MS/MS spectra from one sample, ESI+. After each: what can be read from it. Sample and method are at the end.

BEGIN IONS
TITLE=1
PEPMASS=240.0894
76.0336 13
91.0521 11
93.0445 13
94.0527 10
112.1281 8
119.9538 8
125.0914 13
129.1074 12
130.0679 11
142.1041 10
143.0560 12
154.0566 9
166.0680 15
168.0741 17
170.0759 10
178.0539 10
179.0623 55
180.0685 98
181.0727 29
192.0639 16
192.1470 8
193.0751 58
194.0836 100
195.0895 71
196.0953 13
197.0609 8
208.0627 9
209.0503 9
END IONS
Losses from the precursor: CH2O2 to 194.0836, C2H4O2 to 180.0685. No formula scored well. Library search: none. It comes off at 2.9 min.

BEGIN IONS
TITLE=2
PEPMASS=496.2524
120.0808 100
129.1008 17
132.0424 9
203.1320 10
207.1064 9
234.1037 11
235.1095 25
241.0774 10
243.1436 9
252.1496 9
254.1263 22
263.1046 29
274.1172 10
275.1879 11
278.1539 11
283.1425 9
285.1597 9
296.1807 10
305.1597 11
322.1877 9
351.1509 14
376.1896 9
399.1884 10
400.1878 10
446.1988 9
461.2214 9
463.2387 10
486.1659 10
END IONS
Fragments with one fitting formula: 120.0808 C8H10N+. No formula scored well. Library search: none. It comes off at 3.4 min.

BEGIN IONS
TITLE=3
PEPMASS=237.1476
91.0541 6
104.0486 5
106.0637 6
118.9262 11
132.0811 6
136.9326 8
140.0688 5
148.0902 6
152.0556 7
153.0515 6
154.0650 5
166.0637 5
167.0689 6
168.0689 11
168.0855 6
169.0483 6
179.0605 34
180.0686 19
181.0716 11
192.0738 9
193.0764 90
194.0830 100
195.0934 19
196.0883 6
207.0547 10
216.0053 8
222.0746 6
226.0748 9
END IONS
Fragments with one fitting formula: 91.0541 C7H7+. No formula scored well. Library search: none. It comes off at 4.4 min.

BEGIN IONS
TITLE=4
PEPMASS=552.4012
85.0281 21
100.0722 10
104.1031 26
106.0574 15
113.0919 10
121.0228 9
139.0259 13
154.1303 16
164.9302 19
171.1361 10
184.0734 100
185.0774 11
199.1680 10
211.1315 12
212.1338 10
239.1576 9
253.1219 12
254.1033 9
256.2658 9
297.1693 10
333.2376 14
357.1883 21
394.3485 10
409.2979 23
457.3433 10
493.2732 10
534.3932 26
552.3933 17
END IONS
Likely formula C28H58NO7P ([M+H]+, ion C28H59NO7P+). (p = 0.77). It comes off at 8.2 min.
Fragment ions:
  85.0281 C4H5O2+
  139.0259 C6H5NO3+•
  184.0734 C5H15NO4P+
  199.1680 C12H23O2+
  211.1315 C12H19O3+
  457.3433 C26H50O4P+
  534.3932 C28H57NO6P+

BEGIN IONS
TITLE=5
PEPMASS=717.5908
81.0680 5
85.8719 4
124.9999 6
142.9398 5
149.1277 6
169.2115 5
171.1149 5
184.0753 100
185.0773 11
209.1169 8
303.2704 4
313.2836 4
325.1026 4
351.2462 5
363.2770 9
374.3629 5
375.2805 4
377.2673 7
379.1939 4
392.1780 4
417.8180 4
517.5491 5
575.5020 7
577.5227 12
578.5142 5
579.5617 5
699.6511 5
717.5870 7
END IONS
Likely the lipid SM 35:1;O2 (C40H81N2O6P, [M+H]+). (p = 0.81). It comes off at 8.3 min.
Fragment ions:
  124.9999 C2H6O4P+
  149.1277 C6H17N2O2+
  184.0753 C12H10NO+
  209.1169 C12H17O3+
  374.3629 C22H48NO3+
  717.5870 C40H82N2O6P+ precursor

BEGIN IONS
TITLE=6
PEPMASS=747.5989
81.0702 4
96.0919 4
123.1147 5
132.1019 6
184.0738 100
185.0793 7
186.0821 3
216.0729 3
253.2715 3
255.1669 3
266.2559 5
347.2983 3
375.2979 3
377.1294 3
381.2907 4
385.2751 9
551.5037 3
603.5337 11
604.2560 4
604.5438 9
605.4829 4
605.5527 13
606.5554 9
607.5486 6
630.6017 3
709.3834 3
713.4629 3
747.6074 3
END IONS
Best ion formula, uncertain: C41H84N2O7P+. (p = 0.74). It comes off at 9.3 min.
Fragment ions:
  81.0702 C6H9+
  132.1019 C6H14NO2+
  184.0738 C5H15NO4P+
  604.5438 C35H75NO4P+
  606.5554 C35H77NO4P+
  607.5486 C34H76N2O4P+
  747.6074 C41H84N2O7P+ precursor

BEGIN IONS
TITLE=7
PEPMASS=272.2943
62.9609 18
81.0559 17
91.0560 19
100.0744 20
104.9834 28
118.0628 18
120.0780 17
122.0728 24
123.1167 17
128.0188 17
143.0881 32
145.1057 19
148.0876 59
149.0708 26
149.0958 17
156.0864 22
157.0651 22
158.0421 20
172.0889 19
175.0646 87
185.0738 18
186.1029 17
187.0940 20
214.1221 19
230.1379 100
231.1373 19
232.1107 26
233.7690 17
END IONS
No formula scored well. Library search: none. It comes off at 10.7 min.

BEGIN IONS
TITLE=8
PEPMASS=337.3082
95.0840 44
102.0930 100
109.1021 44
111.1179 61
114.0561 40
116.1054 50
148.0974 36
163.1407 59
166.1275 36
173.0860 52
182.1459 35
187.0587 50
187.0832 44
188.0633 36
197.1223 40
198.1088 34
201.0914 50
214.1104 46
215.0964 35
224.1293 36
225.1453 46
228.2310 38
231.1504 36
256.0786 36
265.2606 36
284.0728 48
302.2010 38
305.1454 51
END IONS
Fragments with one fitting formula: 111.1179 C8H15+, 109.1021 C8H13+. No formula scored well. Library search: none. It comes off at 10.8 min.

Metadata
Sample origin: Pseudomonas aeruginosa
Acquired on: maXis
Treatment: no bicarbonate (control)
Strain: PACF08
Project: Bicarbonate and Pseudomonas 3D
MassIVE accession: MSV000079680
